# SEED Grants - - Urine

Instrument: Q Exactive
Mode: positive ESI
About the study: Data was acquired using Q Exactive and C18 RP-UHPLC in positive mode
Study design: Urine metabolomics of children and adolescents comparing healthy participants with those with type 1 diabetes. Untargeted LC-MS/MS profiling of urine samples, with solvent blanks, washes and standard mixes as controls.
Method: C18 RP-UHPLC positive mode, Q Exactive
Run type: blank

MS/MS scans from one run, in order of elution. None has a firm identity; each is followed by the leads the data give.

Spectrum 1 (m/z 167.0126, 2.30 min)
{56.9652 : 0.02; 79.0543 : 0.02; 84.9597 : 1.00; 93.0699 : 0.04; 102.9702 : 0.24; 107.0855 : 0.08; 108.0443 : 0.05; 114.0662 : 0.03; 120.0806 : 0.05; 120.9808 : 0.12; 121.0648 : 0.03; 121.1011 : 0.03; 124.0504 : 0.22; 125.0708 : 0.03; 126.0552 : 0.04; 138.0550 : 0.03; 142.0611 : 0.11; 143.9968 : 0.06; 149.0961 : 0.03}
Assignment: No formula scored well. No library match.

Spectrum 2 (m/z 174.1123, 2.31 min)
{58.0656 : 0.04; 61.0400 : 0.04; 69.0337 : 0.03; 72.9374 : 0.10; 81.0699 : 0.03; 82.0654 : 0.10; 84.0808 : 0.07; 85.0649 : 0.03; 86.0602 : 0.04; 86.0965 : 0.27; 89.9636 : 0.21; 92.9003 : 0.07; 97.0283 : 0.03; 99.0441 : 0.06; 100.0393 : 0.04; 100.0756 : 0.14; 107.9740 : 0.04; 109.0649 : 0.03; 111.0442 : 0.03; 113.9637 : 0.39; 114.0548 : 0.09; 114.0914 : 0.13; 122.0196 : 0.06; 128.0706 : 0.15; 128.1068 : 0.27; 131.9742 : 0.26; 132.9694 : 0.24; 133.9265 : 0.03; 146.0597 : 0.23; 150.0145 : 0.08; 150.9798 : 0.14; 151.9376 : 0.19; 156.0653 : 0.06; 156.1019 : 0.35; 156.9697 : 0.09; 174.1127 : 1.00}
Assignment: Likely formula C8H15NO3 ([M+H]+, ion C8H16NO3+).

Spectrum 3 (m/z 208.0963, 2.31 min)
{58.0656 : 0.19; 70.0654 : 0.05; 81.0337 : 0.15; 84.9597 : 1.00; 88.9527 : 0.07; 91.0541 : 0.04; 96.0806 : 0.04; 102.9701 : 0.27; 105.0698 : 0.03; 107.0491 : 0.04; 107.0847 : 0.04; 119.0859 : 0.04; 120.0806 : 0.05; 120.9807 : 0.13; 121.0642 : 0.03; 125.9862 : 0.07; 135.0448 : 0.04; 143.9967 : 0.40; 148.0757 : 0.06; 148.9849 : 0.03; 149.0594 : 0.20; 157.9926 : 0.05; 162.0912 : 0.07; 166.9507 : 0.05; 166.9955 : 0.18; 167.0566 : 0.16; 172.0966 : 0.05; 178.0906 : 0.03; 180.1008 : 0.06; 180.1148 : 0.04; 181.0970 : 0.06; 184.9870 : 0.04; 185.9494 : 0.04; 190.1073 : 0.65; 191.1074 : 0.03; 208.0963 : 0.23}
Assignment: Probably not a sample metabolite as such: calcium adduct ion, CaC5H18N3O3+.

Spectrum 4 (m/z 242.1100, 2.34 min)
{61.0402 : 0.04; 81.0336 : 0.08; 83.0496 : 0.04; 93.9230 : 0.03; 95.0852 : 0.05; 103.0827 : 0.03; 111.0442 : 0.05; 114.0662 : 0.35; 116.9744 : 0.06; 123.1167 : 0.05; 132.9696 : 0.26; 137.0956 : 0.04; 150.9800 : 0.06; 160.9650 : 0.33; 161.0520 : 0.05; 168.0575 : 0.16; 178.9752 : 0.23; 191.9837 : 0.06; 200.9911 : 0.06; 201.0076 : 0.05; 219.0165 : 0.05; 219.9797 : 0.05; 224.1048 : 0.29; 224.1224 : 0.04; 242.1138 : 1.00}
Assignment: Fragments with one fitting formula: 114.0662 C4H8N3O+, 83.0496 C5H7O+. No formula scored well. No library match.

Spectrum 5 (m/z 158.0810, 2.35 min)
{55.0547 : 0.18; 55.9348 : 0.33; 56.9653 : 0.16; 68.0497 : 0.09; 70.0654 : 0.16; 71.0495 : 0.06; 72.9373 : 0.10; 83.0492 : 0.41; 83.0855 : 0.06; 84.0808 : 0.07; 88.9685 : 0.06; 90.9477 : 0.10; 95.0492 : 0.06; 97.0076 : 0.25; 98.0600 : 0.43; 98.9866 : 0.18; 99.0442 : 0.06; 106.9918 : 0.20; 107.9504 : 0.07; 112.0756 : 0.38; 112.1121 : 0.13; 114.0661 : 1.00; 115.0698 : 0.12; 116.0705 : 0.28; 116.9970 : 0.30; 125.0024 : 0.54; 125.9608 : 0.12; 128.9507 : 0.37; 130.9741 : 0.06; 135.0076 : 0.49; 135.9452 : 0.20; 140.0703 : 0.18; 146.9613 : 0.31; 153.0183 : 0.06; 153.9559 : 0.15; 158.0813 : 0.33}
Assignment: Likely formula C7H11NO3 ([M+H]+, ion C7H12NO3+). Some main peaks are unassigned, so the spectrum may be mixed.

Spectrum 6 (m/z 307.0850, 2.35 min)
{65.0388 : 0.04 <C5H5+>; 93.0335 : 0.05 <C6H5O+>; 95.0605 : 0.02 <C5H7N2+>; 96.0680 : 0.01; 108.0443 : 0.02 <C6H6NO+ loss of C7H9N3O2S>; 120.0444 : 0.09 <C7H6NO+ (piece *c1ccc(NC=O)cc1)>; 122.0601 : 0.01; 122.0712 : 0.03 <C6H8N3+ (piece *Nc1nc(C)cc(C)n1)>; 123.0790 : 0.13 <C6H9N3+•>; 124.0869 : 0.37 <C6H10N3+ (piece *Nc1nc(C)cc(C)n1)>; 125.0706 : 0.01; 125.0900 : 0.01; 136.0393 : 0.11 <C7H6NO2+ loss of C6H9N3OS>; 138.0551 : 0.05 <C7H8NO2+ loss of C6H7N3OS>; 148.0504 : 0.10 <C7H6N3O+ loss of C6H9NO2S>; 184.0063 : 0.25 <C7H6NO3S+ (piece *S(=O)(=O)c1ccc(NC=O)cc1)>; 185.0086 : 0.01; 204.0438 : 0.43 <C6H10N3O3S+ loss of C7H5N>; 205.0458 : 0.01; 241.1083 : 0.17 <C13H13N4O+ loss of H2O2S>; 242.1113 : 0.01; 307.0851 : 1.00 <C13H15N4O3S+ precursor>}
Assignment: [M+H]+ of C13H14N4O3S, probably Cc1cc(C)nc(NS(=O)(=O)c2ccc(NC=O)cc2)n1. Class: Benzene and substituted derivatives.
Candidates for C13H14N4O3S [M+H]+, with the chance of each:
  Cc1cc(C)nc(NS(=O)(=O)c2ccc(NC=O)cc2)n1, p=73%
  other, p=27%

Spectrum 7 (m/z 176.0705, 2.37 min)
{55.9349 : 0.04; 74.9312 : 0.06; 81.0336 : 0.03; 89.9637 : 0.03; 97.0078 : 0.03; 98.9865 : 0.07; 106.9920 : 0.04; 116.9969 : 0.14; 125.0027 : 0.11; 128.9508 : 0.11; 130.0651 : 1.00 <C9H8N+ loss of CH2O2>; 130.9753 : 0.02; 131.0688 : 0.04; 135.0076 : 0.23; 135.9455 : 0.04; 146.9613 : 0.09; 148.0750 : 0.03; 153.0181 : 0.04; 153.9557 : 0.04; 167.0241 : 0.04; 176.0700 : 0.19 <C10H10NO2+ precursor>}
Assignment: Tentatively Indole-3-acetic acid, O=C(O)Cc1c[nH]c2ccccc12 (C10H9NO2, [M+H]+).
Candidates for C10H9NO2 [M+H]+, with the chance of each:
  Indole-3-acetic acid, O=C(O)Cc1c[nH]c2ccccc12, p=57%
  other, p=43%

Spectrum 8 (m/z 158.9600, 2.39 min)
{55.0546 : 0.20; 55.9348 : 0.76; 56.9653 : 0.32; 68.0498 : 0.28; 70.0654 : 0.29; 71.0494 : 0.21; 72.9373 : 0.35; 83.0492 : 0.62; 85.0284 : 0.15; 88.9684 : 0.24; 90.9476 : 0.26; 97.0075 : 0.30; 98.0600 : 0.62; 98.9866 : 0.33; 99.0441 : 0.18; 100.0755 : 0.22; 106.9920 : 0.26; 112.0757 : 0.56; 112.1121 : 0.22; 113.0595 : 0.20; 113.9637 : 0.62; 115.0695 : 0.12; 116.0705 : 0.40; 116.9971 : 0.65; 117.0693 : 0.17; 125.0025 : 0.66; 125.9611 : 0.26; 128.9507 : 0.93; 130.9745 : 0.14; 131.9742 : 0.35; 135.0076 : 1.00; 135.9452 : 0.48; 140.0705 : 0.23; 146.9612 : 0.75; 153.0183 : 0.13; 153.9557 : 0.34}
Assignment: Likely inorganic or metal-containing ion.

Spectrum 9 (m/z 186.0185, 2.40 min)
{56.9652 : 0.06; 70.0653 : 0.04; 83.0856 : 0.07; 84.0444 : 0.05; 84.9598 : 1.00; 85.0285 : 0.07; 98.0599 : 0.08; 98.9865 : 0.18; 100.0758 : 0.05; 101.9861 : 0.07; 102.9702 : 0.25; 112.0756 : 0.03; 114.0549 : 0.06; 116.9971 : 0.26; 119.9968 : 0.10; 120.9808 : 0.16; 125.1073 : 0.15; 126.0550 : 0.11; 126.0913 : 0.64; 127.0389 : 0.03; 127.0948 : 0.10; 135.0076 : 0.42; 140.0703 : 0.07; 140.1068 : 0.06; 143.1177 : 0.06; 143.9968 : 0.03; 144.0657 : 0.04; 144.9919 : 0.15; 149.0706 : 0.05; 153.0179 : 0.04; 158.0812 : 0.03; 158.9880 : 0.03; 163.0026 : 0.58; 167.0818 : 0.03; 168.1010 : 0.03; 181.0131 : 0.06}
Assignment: No formula scored well. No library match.

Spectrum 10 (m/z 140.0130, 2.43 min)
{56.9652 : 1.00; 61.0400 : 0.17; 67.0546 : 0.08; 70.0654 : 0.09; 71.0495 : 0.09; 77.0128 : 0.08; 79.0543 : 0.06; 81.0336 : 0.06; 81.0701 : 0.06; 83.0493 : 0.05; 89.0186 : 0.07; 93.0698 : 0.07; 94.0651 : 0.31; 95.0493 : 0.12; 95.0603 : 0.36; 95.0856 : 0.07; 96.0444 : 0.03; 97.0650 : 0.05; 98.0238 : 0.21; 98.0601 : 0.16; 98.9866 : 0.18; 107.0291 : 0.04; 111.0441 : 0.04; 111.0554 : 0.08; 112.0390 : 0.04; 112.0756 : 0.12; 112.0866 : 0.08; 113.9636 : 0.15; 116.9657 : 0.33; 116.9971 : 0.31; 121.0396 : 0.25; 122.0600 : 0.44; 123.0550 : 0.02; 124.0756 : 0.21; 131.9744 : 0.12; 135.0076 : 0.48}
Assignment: No formula scored well. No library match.

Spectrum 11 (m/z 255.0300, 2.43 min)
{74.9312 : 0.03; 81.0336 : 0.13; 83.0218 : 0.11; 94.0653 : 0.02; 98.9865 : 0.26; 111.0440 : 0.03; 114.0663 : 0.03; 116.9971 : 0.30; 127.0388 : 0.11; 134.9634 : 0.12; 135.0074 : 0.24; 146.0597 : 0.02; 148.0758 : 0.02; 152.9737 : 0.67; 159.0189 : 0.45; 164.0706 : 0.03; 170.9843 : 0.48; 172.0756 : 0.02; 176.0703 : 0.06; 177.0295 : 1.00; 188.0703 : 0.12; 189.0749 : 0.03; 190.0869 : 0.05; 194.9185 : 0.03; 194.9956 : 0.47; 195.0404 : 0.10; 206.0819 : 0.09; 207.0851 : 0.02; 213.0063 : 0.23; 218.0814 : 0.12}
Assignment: No formula scored well. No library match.

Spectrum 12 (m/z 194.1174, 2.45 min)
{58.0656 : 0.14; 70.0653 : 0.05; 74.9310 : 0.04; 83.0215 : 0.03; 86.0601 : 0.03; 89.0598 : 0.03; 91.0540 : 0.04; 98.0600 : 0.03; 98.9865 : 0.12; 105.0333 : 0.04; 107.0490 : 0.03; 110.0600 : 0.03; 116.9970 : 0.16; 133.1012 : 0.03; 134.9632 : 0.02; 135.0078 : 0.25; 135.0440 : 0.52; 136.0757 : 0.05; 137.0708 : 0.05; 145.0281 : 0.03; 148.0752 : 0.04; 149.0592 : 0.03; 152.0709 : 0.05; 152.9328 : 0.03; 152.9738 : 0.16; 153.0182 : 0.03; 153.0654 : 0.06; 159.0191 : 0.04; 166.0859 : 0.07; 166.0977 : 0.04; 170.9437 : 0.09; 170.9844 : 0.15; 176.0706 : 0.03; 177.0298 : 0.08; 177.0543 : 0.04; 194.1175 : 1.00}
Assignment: The ion is C11H16NO2+.

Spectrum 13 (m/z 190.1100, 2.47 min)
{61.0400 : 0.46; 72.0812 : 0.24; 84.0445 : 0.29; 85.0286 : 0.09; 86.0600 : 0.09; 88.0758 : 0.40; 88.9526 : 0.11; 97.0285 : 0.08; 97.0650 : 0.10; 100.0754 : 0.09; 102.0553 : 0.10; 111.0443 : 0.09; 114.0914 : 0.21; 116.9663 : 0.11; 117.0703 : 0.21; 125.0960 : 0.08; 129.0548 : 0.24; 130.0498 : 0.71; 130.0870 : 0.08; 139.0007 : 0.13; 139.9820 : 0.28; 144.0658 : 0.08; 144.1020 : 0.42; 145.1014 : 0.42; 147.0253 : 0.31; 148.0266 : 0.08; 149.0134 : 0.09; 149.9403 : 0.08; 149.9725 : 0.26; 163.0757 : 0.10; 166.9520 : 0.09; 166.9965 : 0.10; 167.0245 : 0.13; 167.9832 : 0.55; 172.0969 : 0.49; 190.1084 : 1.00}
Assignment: Fragments with one fitting formula: 145.1014 C11H13+, 117.0703 C9H9+, 72.0812 C4H10N+. No formula scored well. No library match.

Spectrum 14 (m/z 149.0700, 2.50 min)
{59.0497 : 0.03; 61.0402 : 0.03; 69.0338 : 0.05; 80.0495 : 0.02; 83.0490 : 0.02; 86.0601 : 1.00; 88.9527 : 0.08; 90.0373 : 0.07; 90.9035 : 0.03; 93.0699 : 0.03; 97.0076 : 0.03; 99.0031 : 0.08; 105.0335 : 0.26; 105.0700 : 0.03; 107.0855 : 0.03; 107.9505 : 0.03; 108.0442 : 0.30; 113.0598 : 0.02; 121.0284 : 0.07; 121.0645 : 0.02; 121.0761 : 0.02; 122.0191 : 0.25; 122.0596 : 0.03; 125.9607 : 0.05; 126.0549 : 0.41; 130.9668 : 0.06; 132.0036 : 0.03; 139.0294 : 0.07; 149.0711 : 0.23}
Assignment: Best ion formula, uncertain: C8H9N2O+.

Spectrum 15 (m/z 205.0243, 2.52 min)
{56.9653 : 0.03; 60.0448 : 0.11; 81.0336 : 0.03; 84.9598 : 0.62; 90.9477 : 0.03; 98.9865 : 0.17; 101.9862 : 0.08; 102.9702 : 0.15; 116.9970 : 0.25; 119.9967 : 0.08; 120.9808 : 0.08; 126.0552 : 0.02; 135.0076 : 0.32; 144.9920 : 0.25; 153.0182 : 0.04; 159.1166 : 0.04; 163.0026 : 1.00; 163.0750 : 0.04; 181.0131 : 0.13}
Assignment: Probably not a sample metabolite as such: calcium adduct ion, CaC3H9N4O4+.
